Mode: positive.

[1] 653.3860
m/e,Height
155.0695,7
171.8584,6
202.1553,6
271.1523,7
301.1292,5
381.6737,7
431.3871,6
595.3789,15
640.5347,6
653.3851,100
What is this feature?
Composition C33H58NaO11+; not identified further. Another ion of the same compound would help confirm this. Retention 412 s.

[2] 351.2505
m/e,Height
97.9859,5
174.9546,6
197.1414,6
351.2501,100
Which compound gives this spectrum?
Composition C19H36NaO4+; not identified further. Another ion of the same compound would help confirm this. Retention 373 s.

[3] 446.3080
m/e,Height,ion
58.0712,8,
75.0269,100,C3H7S+
92.0535,22,C3H10NS+
95.0861,10,C7H11+
135.1171,9,C10H15+
145.1017,8,C11H13+
149.0959,15,C10H13O+
258.8968,7,
317.1646,9,
324.8498,7,
337.2531,16,C24H33O+
388.7901,8,
397.2455,7,
398.3092,11,
428.2975,12,C27H42NOS+ (H2O lost)
446.3108,52,precursor
Best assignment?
Tentative composition C27H44NO2S+. Retention 350 s.
Possible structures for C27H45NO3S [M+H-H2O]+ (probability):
CSCCNC(=O)CCC(C)C1CCC2C3C(O)CC4CC(=O)CCC4(C)C3CCC12C (in silico) 13%
none of these 87%

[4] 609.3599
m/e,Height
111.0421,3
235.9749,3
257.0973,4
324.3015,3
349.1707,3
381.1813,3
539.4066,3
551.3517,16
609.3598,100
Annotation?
Tentative composition C31H54NaO10+. This scan alone may not settle the call. Retention 412 s.

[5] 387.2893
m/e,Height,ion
52.9070,3,
135.0807,9,C9H11O+
149.9684,5,
151.0754,31,C9H11O2+
161.0958,12,C11H13O+
163.1117,7,C11H15O+
175.1116,28,C12H15O+
177.0908,31,C11H13O2+
189.1284,26,C13H17O+
191.1064,100,C12H15O2+
192.1097,7,
205.1218,38,C13H17O2+
213.1195,5,
231.1378,5,C15H19O2+
369.2792,6,C25H37O2+ (H2O lost)
387.2914,21,precursor
Which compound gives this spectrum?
Tentative composition C25H39O3+. Retention 440 s.
Possible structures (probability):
11'-Carboxy-gamma-chromanol, Cc1c(O)cc2c(c1C)OC(C)(CCCC(C)CCCC(C)CCC(=O)O)CC2 as [M+H-H2O]+ 25%
CC(=O)C(C)CCCC(C)=CCCC1(C)CCc2c(C)c(O)c(C)c(C)c2O1 as [M+H]+ 6%
none of these 69%

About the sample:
Source: Rattus norvegicus
Acquired on: Q Exactive
Extract: methanol-water methanol-water (1:1)
Treatment: control diet
Latitude and longitude as deposited: 42.06 N, 87.67 W
Material: feces
Method: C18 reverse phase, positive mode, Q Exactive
Sleep: ad libitum
Time: time point 3
Strain: Sprague Dawley
Study: ONR Primary - Stool and Plasma
MassIVE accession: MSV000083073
